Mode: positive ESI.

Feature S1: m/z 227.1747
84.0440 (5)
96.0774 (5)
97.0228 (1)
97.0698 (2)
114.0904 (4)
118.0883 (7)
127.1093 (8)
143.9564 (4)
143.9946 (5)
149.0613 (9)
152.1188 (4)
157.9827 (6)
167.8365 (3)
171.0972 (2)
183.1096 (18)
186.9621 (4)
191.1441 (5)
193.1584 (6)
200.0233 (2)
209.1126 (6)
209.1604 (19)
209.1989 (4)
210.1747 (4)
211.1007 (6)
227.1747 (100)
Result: Best ion formula, uncertain: C12H23N2O2+. A better scan would help confirm this. Retention 1.2 min.

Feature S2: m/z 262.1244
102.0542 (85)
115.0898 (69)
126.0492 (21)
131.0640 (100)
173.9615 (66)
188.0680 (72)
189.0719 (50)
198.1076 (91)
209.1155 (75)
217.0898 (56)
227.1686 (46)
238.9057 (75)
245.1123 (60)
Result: Losses from the precursor: CH2O2 + H2O to 198.1076. Formula: undetermined. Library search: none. Retention 2.0 min.

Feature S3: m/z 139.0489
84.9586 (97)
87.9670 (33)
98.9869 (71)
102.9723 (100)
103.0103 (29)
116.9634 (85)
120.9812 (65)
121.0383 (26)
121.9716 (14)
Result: Losses from the precursor: H2O to 121.0383. The ion is C6H7N2O2+. A better scan would help confirm this. Much of the strong signal is not assigned to this ion. Retention 2.1 min.

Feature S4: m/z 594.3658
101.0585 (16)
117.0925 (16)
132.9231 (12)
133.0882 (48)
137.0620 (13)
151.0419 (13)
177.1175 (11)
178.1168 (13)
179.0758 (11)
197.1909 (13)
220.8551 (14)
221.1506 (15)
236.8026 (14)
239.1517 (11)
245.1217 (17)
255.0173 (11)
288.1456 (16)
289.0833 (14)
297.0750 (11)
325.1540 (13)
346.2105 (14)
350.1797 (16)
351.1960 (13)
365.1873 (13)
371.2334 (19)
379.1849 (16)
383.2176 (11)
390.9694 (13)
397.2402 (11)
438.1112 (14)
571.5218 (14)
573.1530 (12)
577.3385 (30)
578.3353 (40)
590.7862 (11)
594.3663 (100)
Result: Losses from the precursor: NH3 to 577.3385. Formula: undetermined. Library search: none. Retention 2.8 min.

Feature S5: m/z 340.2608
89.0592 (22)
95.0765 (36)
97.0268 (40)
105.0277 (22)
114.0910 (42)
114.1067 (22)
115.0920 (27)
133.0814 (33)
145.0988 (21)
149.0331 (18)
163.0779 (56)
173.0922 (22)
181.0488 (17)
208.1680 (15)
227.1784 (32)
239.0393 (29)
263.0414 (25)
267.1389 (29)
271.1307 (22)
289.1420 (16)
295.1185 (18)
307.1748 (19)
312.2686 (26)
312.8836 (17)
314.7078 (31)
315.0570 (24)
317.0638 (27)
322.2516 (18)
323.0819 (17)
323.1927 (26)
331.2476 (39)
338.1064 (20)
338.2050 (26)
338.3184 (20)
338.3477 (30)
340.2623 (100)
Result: Losses from the precursor: H2O to 322.2516. Best ion formula, uncertain: C18H34N3O3+. The call may need more than this one scan. Much of the strong signal is not assigned to this ion. Retention 3.3 min.

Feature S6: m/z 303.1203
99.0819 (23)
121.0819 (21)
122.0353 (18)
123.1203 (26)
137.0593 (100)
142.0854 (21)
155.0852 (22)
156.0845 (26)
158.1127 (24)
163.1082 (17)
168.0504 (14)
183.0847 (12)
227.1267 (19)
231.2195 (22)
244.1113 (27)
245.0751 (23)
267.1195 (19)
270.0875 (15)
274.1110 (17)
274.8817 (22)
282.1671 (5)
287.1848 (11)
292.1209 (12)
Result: Best ion formula, uncertain: C17H19O5+. A better scan would help confirm this. Much of the strong signal is not assigned to this ion. Retention 3.6 min.

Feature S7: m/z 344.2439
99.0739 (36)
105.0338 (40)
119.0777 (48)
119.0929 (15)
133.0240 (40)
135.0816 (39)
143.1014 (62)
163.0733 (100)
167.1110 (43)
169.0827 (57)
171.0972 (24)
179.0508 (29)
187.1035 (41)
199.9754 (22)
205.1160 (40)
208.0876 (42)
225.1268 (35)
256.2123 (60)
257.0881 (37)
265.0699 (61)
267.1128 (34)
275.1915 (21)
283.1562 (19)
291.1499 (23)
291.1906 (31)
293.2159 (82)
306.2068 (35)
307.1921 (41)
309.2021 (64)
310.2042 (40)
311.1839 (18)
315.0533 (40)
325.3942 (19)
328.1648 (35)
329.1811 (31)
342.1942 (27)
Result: Best ion formula, uncertain: C18H34NO5+. A better scan would help confirm this. Much of the strong signal is not assigned to this ion. Retention 4.2 min.

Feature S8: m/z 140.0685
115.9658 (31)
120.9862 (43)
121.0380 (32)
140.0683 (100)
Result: Best ion formula, uncertain: C5H11NNaO2+. Another ion of the same compound would help confirm this. Retention 4.7 min.

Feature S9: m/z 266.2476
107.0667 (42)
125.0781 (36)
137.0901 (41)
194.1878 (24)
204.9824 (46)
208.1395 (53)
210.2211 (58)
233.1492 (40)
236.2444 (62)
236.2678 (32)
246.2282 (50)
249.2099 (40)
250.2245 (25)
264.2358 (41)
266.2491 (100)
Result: Best ion formula, uncertain: C17H32NO+. Possibly formed in the source. Much of the strong signal is not assigned to this ion. Retention 4.7 min.

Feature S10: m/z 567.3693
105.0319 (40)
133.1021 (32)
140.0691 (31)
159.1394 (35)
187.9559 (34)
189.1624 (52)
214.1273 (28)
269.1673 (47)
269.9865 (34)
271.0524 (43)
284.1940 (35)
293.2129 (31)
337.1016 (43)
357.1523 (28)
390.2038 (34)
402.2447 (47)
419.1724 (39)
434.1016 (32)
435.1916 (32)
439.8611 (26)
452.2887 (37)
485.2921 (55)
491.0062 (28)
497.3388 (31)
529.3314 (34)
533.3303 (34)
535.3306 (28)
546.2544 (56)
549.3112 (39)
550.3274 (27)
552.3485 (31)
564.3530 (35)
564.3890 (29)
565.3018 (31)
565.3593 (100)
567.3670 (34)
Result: Small ions: 133.1021 C10H13+. Formula: undetermined. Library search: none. Retention 5.7 min.

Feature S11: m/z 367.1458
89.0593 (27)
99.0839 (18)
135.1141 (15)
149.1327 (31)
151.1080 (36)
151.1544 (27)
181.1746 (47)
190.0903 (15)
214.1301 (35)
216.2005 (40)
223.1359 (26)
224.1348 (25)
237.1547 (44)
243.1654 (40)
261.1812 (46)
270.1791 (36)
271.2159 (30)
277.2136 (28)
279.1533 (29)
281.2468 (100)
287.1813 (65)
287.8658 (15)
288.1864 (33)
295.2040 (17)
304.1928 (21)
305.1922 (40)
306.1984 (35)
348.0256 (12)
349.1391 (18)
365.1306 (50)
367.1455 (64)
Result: Losses from the precursor: HPO3 to 287.1813. Small ions: 149.1327 C11H17+, 89.0593 C4H9O2+. Formula: undetermined. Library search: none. Retention 6.0 min.

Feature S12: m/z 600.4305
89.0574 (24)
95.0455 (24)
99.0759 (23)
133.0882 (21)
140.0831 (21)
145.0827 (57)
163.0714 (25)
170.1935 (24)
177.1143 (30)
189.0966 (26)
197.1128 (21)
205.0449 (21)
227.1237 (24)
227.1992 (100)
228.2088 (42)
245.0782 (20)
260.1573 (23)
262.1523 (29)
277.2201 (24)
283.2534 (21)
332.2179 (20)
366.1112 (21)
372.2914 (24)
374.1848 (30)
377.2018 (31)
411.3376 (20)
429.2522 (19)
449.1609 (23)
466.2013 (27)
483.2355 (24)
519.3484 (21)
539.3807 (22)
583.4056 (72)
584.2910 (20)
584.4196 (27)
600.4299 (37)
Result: Losses from the precursor: NH3 to 583.4056. Best ion formula, uncertain: C29H62NO11+. The call may need more than this one scan. Much of the strong signal is not assigned to this ion. Retention 6.2 min.

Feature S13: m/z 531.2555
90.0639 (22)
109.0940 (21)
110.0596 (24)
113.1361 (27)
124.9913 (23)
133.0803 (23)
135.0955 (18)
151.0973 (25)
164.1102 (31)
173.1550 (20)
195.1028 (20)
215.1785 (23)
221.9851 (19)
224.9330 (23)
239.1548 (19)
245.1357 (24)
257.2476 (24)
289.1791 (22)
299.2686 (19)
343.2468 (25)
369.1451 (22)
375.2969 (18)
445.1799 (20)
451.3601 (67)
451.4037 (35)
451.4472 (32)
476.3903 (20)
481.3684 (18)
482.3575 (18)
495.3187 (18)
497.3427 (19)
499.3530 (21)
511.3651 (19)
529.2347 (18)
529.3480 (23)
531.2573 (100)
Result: Small ions: 173.1550 C10H21O2+. Formula: undetermined. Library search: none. Retention 6.4 min.

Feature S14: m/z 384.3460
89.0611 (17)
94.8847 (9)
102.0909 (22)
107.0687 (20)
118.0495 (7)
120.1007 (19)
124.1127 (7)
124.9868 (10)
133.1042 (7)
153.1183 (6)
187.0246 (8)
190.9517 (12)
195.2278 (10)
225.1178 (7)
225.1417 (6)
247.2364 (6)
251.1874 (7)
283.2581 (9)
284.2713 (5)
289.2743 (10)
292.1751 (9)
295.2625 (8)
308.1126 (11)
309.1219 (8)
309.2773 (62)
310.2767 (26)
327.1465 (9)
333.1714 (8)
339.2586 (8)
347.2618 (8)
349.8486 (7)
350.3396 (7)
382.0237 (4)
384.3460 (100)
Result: Fragment formulas: 309.2773 C20H37O2+, 295.2625 C19H35O2+, 289.2743 C17H37O3+, 120.1007 C5H14NO2+, 107.0687 C4H11O3+, 102.0909 C5H12NO+. Best ion formula, uncertain: C23H46NO3+. Retention 6.5 min.

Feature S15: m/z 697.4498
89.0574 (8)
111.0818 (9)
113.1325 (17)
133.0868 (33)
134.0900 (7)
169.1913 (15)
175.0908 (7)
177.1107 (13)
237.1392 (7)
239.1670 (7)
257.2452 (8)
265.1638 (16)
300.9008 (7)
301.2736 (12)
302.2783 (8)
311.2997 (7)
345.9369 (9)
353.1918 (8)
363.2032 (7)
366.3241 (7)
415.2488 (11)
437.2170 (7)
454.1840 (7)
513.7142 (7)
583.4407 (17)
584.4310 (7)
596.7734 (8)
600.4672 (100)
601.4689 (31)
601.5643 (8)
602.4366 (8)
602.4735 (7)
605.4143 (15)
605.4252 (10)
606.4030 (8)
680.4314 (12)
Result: Small ions: 113.1325 C8H17+, 111.0818 C7H11O+. Formula: undetermined. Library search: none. Retention 6.5 min.

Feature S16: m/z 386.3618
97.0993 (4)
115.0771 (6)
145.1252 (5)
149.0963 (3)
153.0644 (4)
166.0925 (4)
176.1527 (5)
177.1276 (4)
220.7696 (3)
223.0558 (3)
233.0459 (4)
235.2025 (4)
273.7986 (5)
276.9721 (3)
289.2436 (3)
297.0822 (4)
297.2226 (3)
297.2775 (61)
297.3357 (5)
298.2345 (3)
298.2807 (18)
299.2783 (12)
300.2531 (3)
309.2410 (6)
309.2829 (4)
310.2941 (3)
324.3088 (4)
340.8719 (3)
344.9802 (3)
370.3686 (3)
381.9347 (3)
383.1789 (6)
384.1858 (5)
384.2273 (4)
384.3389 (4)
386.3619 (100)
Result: Assigned ions: 297.2775 C19H37O2+, 177.1276 C12H17O+. Best ion formula, uncertain: C23H48NO3+. Estimated probability 0.55. Retention 6.8 min.

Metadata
Sample origin: Homo sapiens
MS platform: maXis
Sample metadata: clinical group: healthy; method: C18 positive ESI, maXis Q-TOF; time: week 9; treatment: personal products resumed; material: skin swab, Foot
Title: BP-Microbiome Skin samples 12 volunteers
